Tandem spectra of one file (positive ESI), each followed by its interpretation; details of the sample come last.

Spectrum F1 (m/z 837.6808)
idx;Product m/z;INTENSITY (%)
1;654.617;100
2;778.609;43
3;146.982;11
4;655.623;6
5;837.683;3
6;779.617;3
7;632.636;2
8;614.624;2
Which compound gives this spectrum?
Probably SM 42:1;O2, C47H95N2O6P, as [M+Na]+. Elutes at 24.2 min.
Peak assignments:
  146.982: C2H5NaO4P+
  778.609: C44H86NNaO6P+ (C3H9N lost)
  837.683: C47H95N2NaO6P+ precursor

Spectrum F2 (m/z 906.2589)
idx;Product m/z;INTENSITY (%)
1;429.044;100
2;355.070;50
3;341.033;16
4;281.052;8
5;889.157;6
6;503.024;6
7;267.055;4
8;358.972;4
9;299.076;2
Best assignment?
Reads as siloxane background ion. This scan alone may not settle the call. Elutes at 24.3 min.

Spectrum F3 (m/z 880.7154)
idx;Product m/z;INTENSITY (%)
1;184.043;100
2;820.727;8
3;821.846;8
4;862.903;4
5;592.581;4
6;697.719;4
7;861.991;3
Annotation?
Best ion formula, uncertain: C52H99NO7P+. Elutes at 24.3 min.

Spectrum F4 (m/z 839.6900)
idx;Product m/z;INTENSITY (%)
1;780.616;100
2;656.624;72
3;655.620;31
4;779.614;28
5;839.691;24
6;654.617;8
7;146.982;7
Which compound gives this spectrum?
Best ion formula, uncertain: C47H95N2NaO6P+. The selected precursor is its M+2 isotope peak. Elutes at 24.3 min.

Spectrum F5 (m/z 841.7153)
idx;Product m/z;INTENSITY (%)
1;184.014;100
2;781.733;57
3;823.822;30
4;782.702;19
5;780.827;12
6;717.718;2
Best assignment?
Probably SM 44:2;O2, C49H97N2O6P, as [M+H]+. This scan alone may not settle the call. Elutes at 24.3 min.

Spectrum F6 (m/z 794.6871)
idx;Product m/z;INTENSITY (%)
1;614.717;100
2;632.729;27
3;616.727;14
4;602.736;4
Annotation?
Ion formula C48H92NO7+; adduct and structure open. This scan alone may not settle the call. Some main peaks are unassigned, so the spectrum may be mixed. Elutes at 24.4 min.

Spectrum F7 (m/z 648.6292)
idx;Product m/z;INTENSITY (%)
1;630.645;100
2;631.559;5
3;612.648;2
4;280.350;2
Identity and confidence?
Ion formula C42H82NO3+; adduct and structure open. This scan alone may not settle the call. Some main peaks are unassigned, so the spectrum may be mixed. Elutes at 24.5 min.

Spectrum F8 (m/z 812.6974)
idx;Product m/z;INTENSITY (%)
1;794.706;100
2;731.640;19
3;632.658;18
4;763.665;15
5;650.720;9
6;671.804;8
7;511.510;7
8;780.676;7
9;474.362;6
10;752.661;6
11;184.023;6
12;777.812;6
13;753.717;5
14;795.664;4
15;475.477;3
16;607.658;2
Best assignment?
Ion formula C48H94NO8+; adduct and structure open. This scan alone may not settle the call. Elutes at 24.6 min.

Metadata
Mass spectrometer: LTQ Velos ETD
Method: LC-MS/MS lipidomics positive mode
Run type: pooled QC
Study: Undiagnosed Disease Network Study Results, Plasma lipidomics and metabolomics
